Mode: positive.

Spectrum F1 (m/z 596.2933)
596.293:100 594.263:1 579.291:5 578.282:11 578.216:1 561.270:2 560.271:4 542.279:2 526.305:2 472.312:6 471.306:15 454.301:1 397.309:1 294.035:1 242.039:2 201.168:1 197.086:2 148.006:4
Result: Neutral losses: H2O to 578.282, 2 H2O to 560.271. Retention 4.9 min.

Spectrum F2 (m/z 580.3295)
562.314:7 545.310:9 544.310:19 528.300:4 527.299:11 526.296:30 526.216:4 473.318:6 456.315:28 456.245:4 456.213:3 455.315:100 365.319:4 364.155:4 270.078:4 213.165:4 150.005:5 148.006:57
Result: C29H51NNaO7S+; most likely C29H51NO7S as [M+Na]+. No structure assigned. Class: Steroids and steroid derivatives. Estimated probability 0.81. Retention 5.1 min.
Peak assignments: m/z 562.314 C29H49NNaO6S+ (H2O lost); m/z 148.006 C4H6NO3S+
Ranked candidates for C29H51NO7S [M+Na]+: CC(CCCC(C)C1CCC2C3C(O)CC4CC(O)CCC4(C)C3CC(O)C12C)C(=O)NCCS(=O)(=O)O: 0.06; CC(CCCC(C)C1C(O)CC2C3C(O)CC4CC(O)CCC4(C)C3CCC21C)C(=O)NCCS(=O)(=O)O (in silico): 0.04; CC(CCC(O)C(C)C1CCC2C3CCC4CC(O)CCC4(C)C3CC(O)C12C)C(=O)NCCS(=O)(=O)O (in silico): 0.03; not listed: 0.87

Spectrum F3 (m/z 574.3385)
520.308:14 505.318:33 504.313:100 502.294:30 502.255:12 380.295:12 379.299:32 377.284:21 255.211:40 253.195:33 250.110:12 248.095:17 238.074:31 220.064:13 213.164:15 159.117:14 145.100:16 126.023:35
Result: Ion formula probably C29H52NO8S+. Class: Steroids and steroid derivatives. Estimated probability 0.54. Retention 4.8 min.
Peak assignments: m/z 520.308 C29H46NO5S+ (3 H2O lost); m/z 379.299 C27H39O+; m/z 255.211 C19H27+; m/z 253.195 C19H25+; m/z 250.110 C10H20NO4S+; m/z 248.095 C10H18NO4S+; m/z 238.074 C8H16NO5S+; m/z 220.064 C8H14NO4S+; m/z 213.164 C16H21+; m/z 159.117 C12H15+; m/z 145.100 C11H13+

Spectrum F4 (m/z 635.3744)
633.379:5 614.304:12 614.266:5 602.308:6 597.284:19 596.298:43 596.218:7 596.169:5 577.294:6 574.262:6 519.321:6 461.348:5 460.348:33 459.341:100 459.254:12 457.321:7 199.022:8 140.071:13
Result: Ion formula probably C35H55O10+. This scan alone may not settle the call. Much of the strong signal is not assigned to this ion. Retention 5.1 min.

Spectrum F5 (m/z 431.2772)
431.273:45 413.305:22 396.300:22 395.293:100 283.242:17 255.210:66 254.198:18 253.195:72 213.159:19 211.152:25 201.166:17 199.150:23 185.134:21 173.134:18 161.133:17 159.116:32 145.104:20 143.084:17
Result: Ion formula probably C24H40NaO5+. Retention 5.0 min.

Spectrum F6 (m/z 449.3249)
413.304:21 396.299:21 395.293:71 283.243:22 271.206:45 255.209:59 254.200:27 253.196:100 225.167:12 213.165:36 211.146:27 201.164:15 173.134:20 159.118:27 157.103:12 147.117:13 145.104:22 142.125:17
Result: Composition C27H45O5+; not identified further. Class: Steroids and steroid derivatives. Estimated probability 1.00. Retention 5.0 min.
Peak assignments: m/z 413.304 C27H41O3+ (2 H2O lost); m/z 395.293 C27H39O2+ (3 H2O lost); m/z 283.243 C21H31+; m/z 271.206 C19H27O+; m/z 255.209 C19H27+; m/z 213.165 C16H21+; m/z 211.146 C16H19+; m/z 201.164 C15H21+; m/z 173.134 C13H17+; m/z 159.118 C12H15+; m/z 147.117 C11H15+
Ranked candidates: CC(CCC(O)C(C)C1C(O)CC2C3C(O)CC4CC(O)CCC4(C)C3CCC21C)C(=O)O as [M+H-H2O]+: 0.17; CC(CCC(O)C(C)C1CCC2C3C(O)CC4CC(O)CCC4(C)C3CC(O)C12C)C(=O)O as [M+H-H2O]+: 0.09; CC1CCC(C(C)C2CCC3C4C(O)CC5CC(O)CCC5(C)C4CC(O)C23C)OC1=O as [M+H]+: 0.03; CC(CCC(O)C(C)C(=O)O)C1C(O)CC2C3C(O)CC4CC(O)CCC4(C)C3CCC21C as [M+H-H2O]+: 0.03; not listed: 0.68

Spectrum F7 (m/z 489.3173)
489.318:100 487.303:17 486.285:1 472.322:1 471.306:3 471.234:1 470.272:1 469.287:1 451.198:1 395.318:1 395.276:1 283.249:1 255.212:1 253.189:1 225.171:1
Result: Composition C27H46NaO6+; not identified further. This scan alone may not settle the call. Retention 5.0 min.

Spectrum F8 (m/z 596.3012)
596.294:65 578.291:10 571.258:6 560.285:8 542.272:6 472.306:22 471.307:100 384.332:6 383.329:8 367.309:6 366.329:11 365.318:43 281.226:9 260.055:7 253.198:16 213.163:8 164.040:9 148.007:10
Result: C29H51KNO7S+; most likely C29H51NO7S as [M+K]+. No structure assigned. Another ion of the same compound would help confirm this. Estimated probability 0.72. Retention 5.1 min.
Peak assignments: m/z 596.294 C29H51KNO7S+ precursor; m/z 578.291 C29H49KNO6S+ (H2O lost); m/z 542.272 C29H45KNO4S+ (3 H2O lost); m/z 384.332 C23H46NOS+; m/z 383.329 C27H43O+; m/z 253.198 C16H29S+; m/z 213.163 C16H21+; m/z 148.007 C4H6NO3S+

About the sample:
Source given for the study: animalia
MS platform: maXis
Preparation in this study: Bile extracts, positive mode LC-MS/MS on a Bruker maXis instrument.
Material: bile
Method: positive mode LC-MS/MS, maXis
Study: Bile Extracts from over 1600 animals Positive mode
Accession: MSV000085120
